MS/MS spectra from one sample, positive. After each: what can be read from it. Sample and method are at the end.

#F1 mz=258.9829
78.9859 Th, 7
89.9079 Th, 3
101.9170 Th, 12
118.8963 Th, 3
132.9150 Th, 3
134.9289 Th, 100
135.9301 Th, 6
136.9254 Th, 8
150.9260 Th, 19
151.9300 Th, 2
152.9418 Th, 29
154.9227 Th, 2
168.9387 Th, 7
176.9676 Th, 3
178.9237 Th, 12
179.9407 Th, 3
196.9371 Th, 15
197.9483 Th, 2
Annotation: Reads as inorganic or metal-containing ion. Estimated probability 0.80. Retention 1.2 min.

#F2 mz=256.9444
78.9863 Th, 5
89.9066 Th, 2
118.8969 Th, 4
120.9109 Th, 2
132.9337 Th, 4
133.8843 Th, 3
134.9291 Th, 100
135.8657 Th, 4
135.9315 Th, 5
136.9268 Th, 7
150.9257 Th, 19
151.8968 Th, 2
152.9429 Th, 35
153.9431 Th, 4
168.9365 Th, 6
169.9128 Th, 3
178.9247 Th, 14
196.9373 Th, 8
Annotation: Reads as inorganic or metal-containing ion. Estimated probability 0.80. Retention 1.3 min.

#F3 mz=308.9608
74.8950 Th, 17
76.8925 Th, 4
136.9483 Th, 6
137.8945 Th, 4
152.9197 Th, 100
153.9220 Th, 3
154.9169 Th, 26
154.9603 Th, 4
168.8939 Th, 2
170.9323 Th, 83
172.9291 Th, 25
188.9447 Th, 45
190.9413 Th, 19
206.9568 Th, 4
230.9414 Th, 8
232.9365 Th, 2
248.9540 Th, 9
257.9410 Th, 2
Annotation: Reads as inorganic or metal-containing ion. Estimated probability 0.80. Retention 1.3 min.

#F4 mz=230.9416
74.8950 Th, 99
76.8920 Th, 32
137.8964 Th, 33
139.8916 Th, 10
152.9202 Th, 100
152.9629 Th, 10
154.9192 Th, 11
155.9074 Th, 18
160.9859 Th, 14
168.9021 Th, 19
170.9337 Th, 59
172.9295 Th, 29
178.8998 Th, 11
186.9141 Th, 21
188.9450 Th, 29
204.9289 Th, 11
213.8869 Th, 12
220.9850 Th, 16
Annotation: Reads as inorganic or metal-containing ion. Estimated probability 0.80. Retention 1.4 min.

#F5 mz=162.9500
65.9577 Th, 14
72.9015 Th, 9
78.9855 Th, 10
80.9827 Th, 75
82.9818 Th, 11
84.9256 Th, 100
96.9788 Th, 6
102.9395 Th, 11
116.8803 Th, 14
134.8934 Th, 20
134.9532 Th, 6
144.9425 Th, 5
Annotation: Reads as inorganic or metal-containing ion. Estimated probability 0.80. Retention 1.4 min.

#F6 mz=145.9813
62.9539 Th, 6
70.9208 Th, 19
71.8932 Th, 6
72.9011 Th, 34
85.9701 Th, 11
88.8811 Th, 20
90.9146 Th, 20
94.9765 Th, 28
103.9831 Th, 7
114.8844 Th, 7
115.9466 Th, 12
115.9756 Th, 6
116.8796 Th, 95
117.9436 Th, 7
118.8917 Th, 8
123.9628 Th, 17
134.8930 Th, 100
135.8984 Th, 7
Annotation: Reads as inorganic or metal-containing ion. Estimated probability 0.80. Retention 1.5 min.

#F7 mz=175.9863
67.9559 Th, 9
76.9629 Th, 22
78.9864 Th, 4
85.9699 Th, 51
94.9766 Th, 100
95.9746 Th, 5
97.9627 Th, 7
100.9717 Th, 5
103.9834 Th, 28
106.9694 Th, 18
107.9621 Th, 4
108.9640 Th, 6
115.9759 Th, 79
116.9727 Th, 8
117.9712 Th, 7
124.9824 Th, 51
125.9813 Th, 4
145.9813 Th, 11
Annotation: Reads as inorganic or metal-containing ion. Estimated probability 0.80. Retention 1.5 min.

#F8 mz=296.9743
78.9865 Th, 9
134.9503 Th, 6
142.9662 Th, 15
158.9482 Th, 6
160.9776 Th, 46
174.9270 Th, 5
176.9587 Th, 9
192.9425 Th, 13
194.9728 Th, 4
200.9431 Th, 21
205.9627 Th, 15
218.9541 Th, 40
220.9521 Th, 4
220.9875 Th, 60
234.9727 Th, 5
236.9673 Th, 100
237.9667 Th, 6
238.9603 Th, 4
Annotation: Reads as inorganic or metal-containing ion. Estimated probability 0.80. Retention 1.5 min.

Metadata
Species: Cyanobacteria
MS platform: maXis
Method: C18 reversed phase, ESI, maXis Q-TOF
Study: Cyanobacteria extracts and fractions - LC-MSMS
